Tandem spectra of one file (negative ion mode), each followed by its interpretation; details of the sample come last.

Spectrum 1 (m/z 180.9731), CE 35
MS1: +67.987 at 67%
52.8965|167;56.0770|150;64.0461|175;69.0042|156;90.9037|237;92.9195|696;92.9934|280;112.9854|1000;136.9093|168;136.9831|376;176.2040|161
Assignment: Composition C3HF3NaO4-; not identified further. Another ion of the same compound would help confirm this. Some main peaks are unassigned, so the spectrum may be mixed. Retention time: 164 s.

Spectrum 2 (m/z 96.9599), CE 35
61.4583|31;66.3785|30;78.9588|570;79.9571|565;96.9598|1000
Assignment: Reads as inorganic or metal-containing ion. A better scan would help confirm this. Estimated probability 0.78. Retention time: 167 s.

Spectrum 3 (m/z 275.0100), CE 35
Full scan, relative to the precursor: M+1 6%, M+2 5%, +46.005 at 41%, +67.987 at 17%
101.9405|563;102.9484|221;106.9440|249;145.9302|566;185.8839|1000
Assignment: Reads as inorganic or metal-containing ion. Estimated probability 0.80. Retention time: 167 s.

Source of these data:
Organism or sample type: Vibrio cholerae
Instrument: Thermo Fusion Orbitrap
Study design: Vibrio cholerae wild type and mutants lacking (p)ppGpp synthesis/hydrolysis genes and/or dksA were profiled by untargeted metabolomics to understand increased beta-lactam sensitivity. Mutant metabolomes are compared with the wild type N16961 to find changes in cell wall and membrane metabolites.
Run details: method: rp neg; strain: N16961 background; material: bacterial cells
Dataset: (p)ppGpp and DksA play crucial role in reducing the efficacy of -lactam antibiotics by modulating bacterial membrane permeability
